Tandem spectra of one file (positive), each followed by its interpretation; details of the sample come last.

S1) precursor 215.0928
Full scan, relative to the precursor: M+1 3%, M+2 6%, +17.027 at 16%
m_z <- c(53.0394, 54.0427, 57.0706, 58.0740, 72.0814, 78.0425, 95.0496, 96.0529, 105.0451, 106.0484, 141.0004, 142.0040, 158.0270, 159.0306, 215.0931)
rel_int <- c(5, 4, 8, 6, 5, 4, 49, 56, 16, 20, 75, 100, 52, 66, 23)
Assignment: Mass differences fit C4H8 to 159.0306. Fragments with one fitting formula: 105.0451 C6H5N2+, 95.0496 C6H7O+. It comes off at 643 s. CE 35.

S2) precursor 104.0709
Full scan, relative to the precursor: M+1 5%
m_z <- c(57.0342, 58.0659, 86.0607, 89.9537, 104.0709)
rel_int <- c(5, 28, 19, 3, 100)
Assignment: Tentatively 3-aminoisobutanoic acid, CC(CN)C(=O)O or a related isomer (C4H9NO2, [M+H]+). It comes off at 642 s. CE 35.
Possible structures for C4H9NO2 [M+H]+ (probability): 0.35 3-aminoisobutanoic acid, CC(CN)C(=O)O | 0.65 other
Assigned peaks: m/z 57.0342 C3H5O+ (CH5NO lost) | m/z 58.0659 C3H8N+ (CH2O2 lost) | m/z 86.0607 C4H8NO+ (H2O lost) | m/z 104.0709 precursor

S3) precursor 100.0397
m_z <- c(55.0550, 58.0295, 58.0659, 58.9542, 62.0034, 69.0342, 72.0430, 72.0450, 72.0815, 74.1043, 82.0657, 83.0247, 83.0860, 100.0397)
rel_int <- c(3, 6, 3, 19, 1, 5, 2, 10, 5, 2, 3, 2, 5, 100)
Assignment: Mass differences fit CO to 72.0450, C2H2O to 58.0295. Fragments with one fitting formula: 72.0450 C3H6NO+, 69.0342 C4H5O+. The spectrum may be mixed. It comes off at 636 s. CE 35.

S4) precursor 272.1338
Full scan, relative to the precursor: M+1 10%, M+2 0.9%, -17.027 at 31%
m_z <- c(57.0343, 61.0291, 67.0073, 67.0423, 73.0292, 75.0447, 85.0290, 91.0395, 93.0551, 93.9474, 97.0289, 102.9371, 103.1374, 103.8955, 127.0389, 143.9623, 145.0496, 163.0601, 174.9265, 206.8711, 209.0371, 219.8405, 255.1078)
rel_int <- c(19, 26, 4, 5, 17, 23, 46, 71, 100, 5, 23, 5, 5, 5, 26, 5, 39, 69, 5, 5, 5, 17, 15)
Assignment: Tentatively 2-(alpha-galactosyl)glycerol, OCC(CO)OC1OC(CO)C(O)C(O)C1O or a related isomer (C9H18O8, [M+NH4]+). It comes off at 646 s. CE 35.
Possible structures for C9H18O8 [M+NH4]+ (probability): 0.61 2-(alpha-galactosyl)glycerol, OCC(CO)OC1OC(CO)C(O)C(O)C1O | 0.19 OCC(O)COC1OC(CO)C(O)C(O)C1O | 0.20 other
Assigned peaks: m/z 57.0343 C3H5O+ | m/z 61.0291 C2H5O2+ | m/z 73.0292 C3H5O2+ | m/z 75.0447 C3H7O2+ | m/z 85.0290 C4H5O2+ | m/z 91.0395 C3H7O3+ | m/z 93.0551 C3H9O3+ | m/z 97.0289 C5H5O2+ | m/z 127.0389 C6H7O3+ | m/z 145.0496 C6H9O4+ | m/z 163.0601 C6H11O5+ | m/z 255.1078 C9H19O8+ (NH3 lost)

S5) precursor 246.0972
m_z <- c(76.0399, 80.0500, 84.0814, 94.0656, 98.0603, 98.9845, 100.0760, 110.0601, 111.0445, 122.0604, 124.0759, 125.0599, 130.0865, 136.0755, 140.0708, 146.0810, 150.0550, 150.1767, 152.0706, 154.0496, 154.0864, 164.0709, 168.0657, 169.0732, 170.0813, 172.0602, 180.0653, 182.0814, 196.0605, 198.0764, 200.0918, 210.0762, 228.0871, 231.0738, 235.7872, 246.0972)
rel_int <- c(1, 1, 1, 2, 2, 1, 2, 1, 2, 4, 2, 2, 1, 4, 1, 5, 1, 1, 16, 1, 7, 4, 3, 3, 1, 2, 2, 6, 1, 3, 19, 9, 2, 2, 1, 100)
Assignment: Tentatively Mycosporine glycine, COC1=C(NCC(=O)O)CC(O)(CO)CC1=O (C10H15NO6, [M+H]+). It comes off at 632 s. CE 35.
Possible structures for C10H15NO6 [M+H]+ (probability): 0.52 Mycosporine glycine, COC1=C(NCC(=O)O)CC(O)(CO)CC1=O | 0.48 other
Assigned peaks: m/z 76.0399 C2H6NO2+ | m/z 80.0500 C5H6N+ | m/z 84.0814 C5H10N+ | m/z 94.0656 C6H8N+ | m/z 98.0603 C5H8NO+ | m/z 100.0760 C5H10NO+ | m/z 110.0601 C6H8NO+ | m/z 111.0445 C6H7O2+ | m/z 122.0604 C7H8NO+ | m/z 124.0759 C7H10NO+ | m/z 125.0599 C7H9O2+ | m/z 130.0865 C6H12NO2+ | m/z 136.0755 C8H10NO+ | m/z 140.0708 C7H10NO2+ | m/z 146.0810 C6H12NO3+ | m/z 150.0550 C8H8NO2+ (C2H8O4 lost) | m/z 152.0706 C8H10NO2+ (C2H6O4 lost) | m/z 154.0496 C7H8NO3+ (C3H8O3 lost) | m/z 154.0864 C8H12NO2+ (C2H4O4 lost) | m/z 164.0709 C9H10NO2+ (CH6O4 lost) | m/z 168.0657 C8H10NO3+ (C2H6O3 lost) | m/z 169.0732 C8H11NO3+• | m/z 170.0813 C8H12NO3+ (C2H4O3 lost) | m/z 172.0602 C7H10NO4+ (C3H6O2 lost) | m/z 180.0653 C9H10NO3+ (CH6O3 lost) | m/z 182.0814 C9H12NO3+ (CH2O2 + H2O lost) | m/z 196.0605 C9H10NO4+ (CH6O2 lost) | m/z 198.0764 C9H12NO4+ (CH4O2 lost) | m/z 200.0918 C9H14NO4+ (CH2O2 lost) | m/z 210.0762 C10H12NO4+ (2 H2O lost) | m/z 228.0871 C10H14NO5+ (H2O lost) | m/z 246.0972 precursor

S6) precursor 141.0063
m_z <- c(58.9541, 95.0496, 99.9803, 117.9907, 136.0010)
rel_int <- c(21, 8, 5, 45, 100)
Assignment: Likely magnesium adduct ion: MgC4H6N2Cl+. The spectrum may be mixed. It comes off at 634 s. CE 35.

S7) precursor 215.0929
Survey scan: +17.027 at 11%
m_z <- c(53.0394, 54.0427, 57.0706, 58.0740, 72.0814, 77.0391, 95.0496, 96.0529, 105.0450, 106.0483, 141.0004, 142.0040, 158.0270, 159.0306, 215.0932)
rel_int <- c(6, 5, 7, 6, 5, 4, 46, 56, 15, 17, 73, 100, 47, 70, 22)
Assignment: Mass differences fit C4H8 to 159.0306. Fragments with one fitting formula: 105.0450 C6H5N2+, 95.0496 C6H7O+. It comes off at 630 s. CE 35.

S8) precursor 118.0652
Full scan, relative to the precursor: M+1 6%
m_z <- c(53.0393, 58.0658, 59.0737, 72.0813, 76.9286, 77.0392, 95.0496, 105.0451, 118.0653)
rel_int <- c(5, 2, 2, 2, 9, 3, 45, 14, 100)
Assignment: Best ion formula, uncertain: C8H8N+. It comes off at 635 s. CE 35.

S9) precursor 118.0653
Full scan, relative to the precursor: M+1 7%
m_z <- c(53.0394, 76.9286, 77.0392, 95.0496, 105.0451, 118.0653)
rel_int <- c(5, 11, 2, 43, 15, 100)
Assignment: Best ion formula, uncertain: C8H8N+. It comes off at 646 s. CE 35.

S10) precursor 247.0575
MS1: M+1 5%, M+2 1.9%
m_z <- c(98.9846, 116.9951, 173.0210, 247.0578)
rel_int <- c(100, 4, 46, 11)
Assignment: [M+H]+ of C6H15O8P, probably glycero-3-phospho-(1'-glycerol), O=P(O)(OCC(O)CO)OCC(O)CO. It comes off at 639 s. CE 35.
Possible structures for C6H15O8P [M+H]+ (probability): 0.72 glycero-3-phospho-(1'-glycerol), O=P(O)(OCC(O)CO)OCC(O)CO | 0.04 O=P(O)(OCC(O)CO)OC(CO)CO | 0.24 other
Assigned peaks: m/z 98.9846 H4O4P+ | m/z 173.0210 C3H10O6P+ (C3H6O2 lost) | m/z 247.0578 precursor

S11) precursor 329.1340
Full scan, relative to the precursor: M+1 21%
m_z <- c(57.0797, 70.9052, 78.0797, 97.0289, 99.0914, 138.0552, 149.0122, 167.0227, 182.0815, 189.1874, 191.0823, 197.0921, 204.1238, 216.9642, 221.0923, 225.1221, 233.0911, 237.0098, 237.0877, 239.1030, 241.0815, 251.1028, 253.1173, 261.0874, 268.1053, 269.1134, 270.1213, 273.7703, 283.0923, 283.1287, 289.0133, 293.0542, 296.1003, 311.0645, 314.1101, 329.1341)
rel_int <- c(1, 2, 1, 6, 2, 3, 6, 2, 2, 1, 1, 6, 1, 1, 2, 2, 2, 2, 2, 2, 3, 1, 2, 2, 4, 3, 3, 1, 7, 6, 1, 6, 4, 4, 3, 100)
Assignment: Best ion formula, uncertain: C14H21N2O7+. A better scan would help confirm this. It comes off at 640 s. CE 35.
Possible structures for C14H20N2O7 [M+H]+ (probability): 0.24 CC=C(NC1=C(OC)C(=NCC(=O)O)CC(O)(CO)C1)C(=O)O | 0.06 CC=C(N=C1CC(O)(CO)CC(NCC(=O)O)=C1OC)C(=O)O | 0.03 COC1=C(NCC(=O)O)CC(CO)=CC1=NC(C(=O)O)C(C)O | 0.67 other
Assigned peaks: m/z 97.0289 C5H5O2+ | m/z 99.0914 C5H11N2+ | m/z 138.0552 C7H8NO2+ | m/z 167.0227 C7H5NO4+• | m/z 182.0815 C9H12NO3+ | m/z 191.0823 C10H11N2O2+ | m/z 197.0921 C9H13N2O3+ | m/z 204.1238 C9H18NO4+ | m/z 221.0923 C11H13N2O3+ | m/z 237.0877 C11H13N2O4+ (C3H8O3 lost) | m/z 239.1030 C11H15N2O4+ (C3H6O3 lost) | m/z 251.1028 C12H15N2O4+ (C2H6O3 lost) | m/z 261.0874 C13H13N2O4+ (CH8O3 lost) | m/z 268.1053 C12H16N2O5+• | m/z 269.1134 C12H17N2O5+ (C2H4O2 lost) | m/z 270.1213 C12H18N2O5+• | m/z 283.0923 C12H15N2O6+ (C2H6O lost) | m/z 283.1287 C13H19N2O5+ (CH2O2 lost) | m/z 296.1003 C13H16N2O6+• | m/z 329.1341 precursor

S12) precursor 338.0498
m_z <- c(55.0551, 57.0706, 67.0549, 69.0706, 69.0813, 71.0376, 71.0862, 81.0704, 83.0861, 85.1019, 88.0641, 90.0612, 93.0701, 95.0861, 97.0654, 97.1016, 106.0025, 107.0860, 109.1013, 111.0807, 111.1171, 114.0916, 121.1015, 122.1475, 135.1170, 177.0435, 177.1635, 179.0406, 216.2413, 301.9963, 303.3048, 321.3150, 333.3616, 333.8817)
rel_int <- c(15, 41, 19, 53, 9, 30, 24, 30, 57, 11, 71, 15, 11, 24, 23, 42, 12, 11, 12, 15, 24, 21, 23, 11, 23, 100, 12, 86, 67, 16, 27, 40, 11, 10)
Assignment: Fragments with one fitting formula: 135.1170 C10H15+, 121.1015 C9H13+, 114.0916 C6H12NO+, 111.1171 C8H15+, 111.0807 C7H11O+, 109.1013 C8H13+, 107.0860 C8H11+, 97.1016 C7H13+, 97.0654 C6H9O+, 95.0861 C7H11+, 93.0701 C7H9+, 85.1019 C6H13+, 83.0861 C6H11+, 81.0704 C6H9+, 69.0706 C5H9+. It comes off at 631 s. CE 35.

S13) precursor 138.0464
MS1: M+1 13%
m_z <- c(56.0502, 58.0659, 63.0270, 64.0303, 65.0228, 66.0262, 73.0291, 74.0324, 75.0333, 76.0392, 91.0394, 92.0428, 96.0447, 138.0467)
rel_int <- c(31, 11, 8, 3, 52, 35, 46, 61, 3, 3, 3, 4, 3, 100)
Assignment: Fragments with one fitting formula: 76.0392 C2H6NO2+. It comes off at 629 s. CE 35.

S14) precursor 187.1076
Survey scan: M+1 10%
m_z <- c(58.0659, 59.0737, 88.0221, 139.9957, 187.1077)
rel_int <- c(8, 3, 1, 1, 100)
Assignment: Ion C8H15N2O3+, likely [M]+ of C8H15N2O3; structure open. It comes off at 645 s. CE 35.
Possible structures for C8H15N2O3 [M]+ (probability): 0.16 C[N+](C)(C)N1C(=O)CCC1C(=O)O (in silico) | 0.84 other
Assigned peaks: m/z 58.0659 C3H8N+ | m/z 187.1077 precursor

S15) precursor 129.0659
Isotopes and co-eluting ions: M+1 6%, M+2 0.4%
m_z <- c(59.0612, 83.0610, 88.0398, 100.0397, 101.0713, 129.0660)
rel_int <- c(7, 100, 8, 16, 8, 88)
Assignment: Ion C5H9N2O2+, likely [M+H]+ of C5H8N2O2; structure open. It comes off at 637 s. CE 35.
Possible structures for C5H8N2O2 [M+H]+ (probability): 0.10 1,2,5,6-tetrahydropyrimidine-6-carboxylic acid, O=C(O)C1CC=NCN1 | 0.08 1,2,3,6-tetrahydropyrazine-2-carboxylic acid, O=C(O)C1CN=CCN1 | 0.82 other
Assigned peaks: m/z 59.0612 C2H7N2+ (C3H2O2 lost) | m/z 83.0610 C4H7N2+ (CH2O2 lost) | m/z 88.0398 C3H6NO2+ (C2H3N lost) | m/z 100.0397 C4H6NO2+ (CH3N lost) | m/z 101.0713 C4H9N2O+ (CO lost) | m/z 129.0660 precursor

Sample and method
Instrument: Q Exactive
Dose: 90 nM
Method: HILIC positive mode DDA
Material: marine particulate matter on filter
Time: 96 hours
Latitude and longitude as deposited: 48.15 N, 123.01 W
Treatment: 13C7,15N-labelled homarine
Setting: Puget Sound seawater, 8 m depth, summer
Dataset: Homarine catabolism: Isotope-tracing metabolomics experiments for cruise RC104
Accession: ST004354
